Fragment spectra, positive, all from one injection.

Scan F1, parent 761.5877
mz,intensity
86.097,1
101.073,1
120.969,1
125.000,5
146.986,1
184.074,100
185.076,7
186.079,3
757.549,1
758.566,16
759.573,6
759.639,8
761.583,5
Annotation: Tentatively the lipid PC 34:1 (C42H82NO8P, [M+H]+). The selected precursor is its M+1 isotope peak. Estimated probability 0.63. Retention 13.4 min.

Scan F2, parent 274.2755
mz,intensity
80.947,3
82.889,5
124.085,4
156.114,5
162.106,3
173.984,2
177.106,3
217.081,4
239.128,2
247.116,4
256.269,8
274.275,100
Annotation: Composition C16H36NO2+; not identified further. A better scan would help confirm this. Retention 13.1 min.

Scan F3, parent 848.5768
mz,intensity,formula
80.947,3,
86.098,7,C5H12N+
104.109,7,
123.082,6,
124.999,12,
146.984,6,C4H4O4P+
147.993,3,
169.086,3,
184.074,100,C5H15NO4P+
254.973,4,
306.986,3,
313.214,3,
341.303,6,
355.069,8,
372.102,3,
445.258,3,
562.686,3,
602.540,3,
665.515,32,
666.519,15,
667.533,9,
668.525,4,
693.991,3,
789.502,13,
790.515,5,
791.554,4,
792.522,4,C44H75NO9P+
808.005,24,
809.006,10,
825.715,4,
832.592,5,
834.604,5,
844.611,4,
845.626,4,
846.636,7,
848.581,42,C48H83NO9P+ precursor
Annotation: Tentatively the lipid PC 40:7;O (C48H82NO9P, [M+H]+). A better scan would help confirm this. Estimated probability 0.69. Retention 12.9 min.

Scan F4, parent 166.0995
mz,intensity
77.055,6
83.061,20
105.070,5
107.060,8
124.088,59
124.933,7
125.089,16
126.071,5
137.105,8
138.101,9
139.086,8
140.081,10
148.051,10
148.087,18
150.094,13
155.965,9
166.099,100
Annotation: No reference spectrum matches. Formula: undetermined. Losses from the precursor: C2H2O to 124.088. Low-mass fragments fit 105.070 C8H9+, 83.061 C4H7N2+. Retention 13.5 min.

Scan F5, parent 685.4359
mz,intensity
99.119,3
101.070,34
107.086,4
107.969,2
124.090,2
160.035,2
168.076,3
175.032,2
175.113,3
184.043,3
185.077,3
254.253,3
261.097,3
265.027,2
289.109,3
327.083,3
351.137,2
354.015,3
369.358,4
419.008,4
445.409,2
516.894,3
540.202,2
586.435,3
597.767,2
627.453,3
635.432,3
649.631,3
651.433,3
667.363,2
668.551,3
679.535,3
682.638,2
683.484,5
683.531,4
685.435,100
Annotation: Composition C42H63NaO4P+; not identified further. This ion alone may not settle the call. Retention 13.6 min.

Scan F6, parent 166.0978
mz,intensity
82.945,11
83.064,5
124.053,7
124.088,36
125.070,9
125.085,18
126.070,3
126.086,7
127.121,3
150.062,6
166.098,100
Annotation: Composition C8H12N3O+; not identified further. A better scan would help confirm this. Retention 13.6 min.

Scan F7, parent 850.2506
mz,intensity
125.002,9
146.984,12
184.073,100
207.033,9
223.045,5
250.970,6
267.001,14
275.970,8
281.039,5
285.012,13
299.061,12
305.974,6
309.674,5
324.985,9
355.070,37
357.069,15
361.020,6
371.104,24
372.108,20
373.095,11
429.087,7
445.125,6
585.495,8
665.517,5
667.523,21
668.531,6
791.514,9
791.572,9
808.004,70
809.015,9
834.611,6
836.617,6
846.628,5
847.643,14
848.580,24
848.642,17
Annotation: Likely siloxane background ion. A better scan would help confirm this. Estimated probability 0.93. Retention 13.3 min.

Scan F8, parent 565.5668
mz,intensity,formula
80.948,2,
97.102,2,
111.115,2,
137.134,2,
165.135,2,
184.077,1,
188.063,2,
189.013,1,
229.200,2,
281.297,13,C18H37N2+
282.211,4,
282.280,100,C18H36NO+
283.285,16,
284.287,8,
299.306,15,C18H39N2O+
300.309,3,
307.269,2,
309.327,14,C20H41N2+
310.311,97,C20H40NO+
311.313,24,
312.309,3,
318.920,2,
327.340,14,C20H43N2O+
328.329,3,
384.122,2,
424.290,2,
427.318,2,
432.384,2,
452.830,2,
493.279,2,
545.493,3,
561.484,3,
562.494,15,
563.367,2,
563.487,5,
565.568,83,C36H73N2O2+ precursor
Annotation: Likely N-[2-(hexadecanoylamino)ethyl]octadecanamide, CCCCCCCCCCCCCCCCCC(=O)NCCNC(=O)CCCCCCCCCCCCCCC or a close isomer (C36H72N2O2, [M+H]+). Estimated probability 0.72. Retention 13.0 min.
Chance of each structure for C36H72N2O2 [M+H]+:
  N-[2-(hexadecanoylamino)ethyl]octadecanamide, CCCCCCCCCCCCCCCCCC(=O)NCCNC(=O)CCCCCCCCCCCCCCC, p=0.72
  not listed, p=0.28

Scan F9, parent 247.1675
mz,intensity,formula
80.947,11,
83.059,4,
124.087,100,C6H10N3+
125.085,5,
127.008,3,
129.897,2,
145.958,6,
148.078,4,
149.091,5,
163.125,4,
163.147,5,
165.114,20,C8H13N4+
166.118,6,
181.973,5,
188.154,6,
200.039,5,
204.863,3,
206.142,9,
209.088,6,
220.117,2,
221.103,6,
245.150,3,
247.170,37,
Annotation: Tentative composition C12H19N6+. A better scan would help confirm this. Estimated probability 0.90. Retention 13.2 min.

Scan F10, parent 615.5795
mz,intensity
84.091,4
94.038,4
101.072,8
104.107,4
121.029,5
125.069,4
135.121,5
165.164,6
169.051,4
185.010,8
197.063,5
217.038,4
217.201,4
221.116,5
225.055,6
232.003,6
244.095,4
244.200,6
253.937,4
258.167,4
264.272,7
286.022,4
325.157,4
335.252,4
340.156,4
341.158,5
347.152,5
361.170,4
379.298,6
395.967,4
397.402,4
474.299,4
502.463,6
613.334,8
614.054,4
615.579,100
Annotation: Tentative composition C38H76N2NaO2+. This ion alone may not settle the call. Retention 12.9 min.

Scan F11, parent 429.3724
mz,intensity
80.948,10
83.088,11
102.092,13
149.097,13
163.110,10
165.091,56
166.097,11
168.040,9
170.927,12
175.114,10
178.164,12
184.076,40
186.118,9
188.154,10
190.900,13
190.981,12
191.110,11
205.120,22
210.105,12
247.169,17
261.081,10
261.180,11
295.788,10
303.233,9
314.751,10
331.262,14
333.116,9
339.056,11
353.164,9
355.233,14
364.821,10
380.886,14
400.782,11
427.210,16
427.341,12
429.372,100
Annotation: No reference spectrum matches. Formula: undetermined. Low-mass fragments fit 149.097 C10H13O+, 102.092 C5H12NO+. Retention 13.3 min.

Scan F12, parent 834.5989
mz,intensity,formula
98.987,3,
125.001,6,C2H6O4P+
128.109,3,
146.983,10,
166.064,4,
184.074,100,C5H15NO4P+
185.082,12,
186.081,4,
275.983,2,
395.287,2,
574.481,2,
591.518,2,
629.568,3,
649.534,3,
650.585,4,
651.536,12,
652.536,5,
652.609,3,
653.524,2,
653.602,2,
657.495,2,
658.326,2,
754.558,2,
775.504,2,
775.588,3,
776.529,3,
776.595,2,
812.613,4,
813.613,3,
830.586,3,
830.698,2,
831.590,3,
831.641,3,
832.583,10,
832.713,2,
834.602,52,C48H85NO8P+ precursor
Annotation: C48H85NO8P+; most likely C48H84NO8P as [M+H]+. No structure assigned. Likely class: Glycerophospholipids. Estimated probability 0.74. Retention 13.4 min.

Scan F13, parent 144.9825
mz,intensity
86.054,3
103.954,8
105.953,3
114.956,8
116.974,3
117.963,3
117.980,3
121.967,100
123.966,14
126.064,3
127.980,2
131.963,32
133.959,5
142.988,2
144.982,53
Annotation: Likely inorganic or metal-containing ion. Estimated probability 0.80. Retention 13.3 min.

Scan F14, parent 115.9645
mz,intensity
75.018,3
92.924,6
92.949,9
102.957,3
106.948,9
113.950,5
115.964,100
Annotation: Likely inorganic or metal-containing ion. Estimated probability 0.65. Retention 13.3 min.

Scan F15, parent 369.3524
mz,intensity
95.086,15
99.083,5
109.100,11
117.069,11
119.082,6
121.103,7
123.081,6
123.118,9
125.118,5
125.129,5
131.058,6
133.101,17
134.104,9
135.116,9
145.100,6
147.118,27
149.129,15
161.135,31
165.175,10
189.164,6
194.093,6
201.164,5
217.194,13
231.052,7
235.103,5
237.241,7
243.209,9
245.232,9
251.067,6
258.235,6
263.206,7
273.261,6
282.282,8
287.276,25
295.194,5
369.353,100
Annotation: Tentative composition C27H45+. Retention 13.0 min.

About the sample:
Organism: Homo sapiens
Acquired on: maXis 4G
Preparation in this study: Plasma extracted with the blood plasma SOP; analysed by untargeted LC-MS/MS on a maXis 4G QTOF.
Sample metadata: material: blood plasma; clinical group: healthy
Data set: Nobel twin study blood plasma
Tags: blood, serum, twins, NAFLD, Cirrhosis
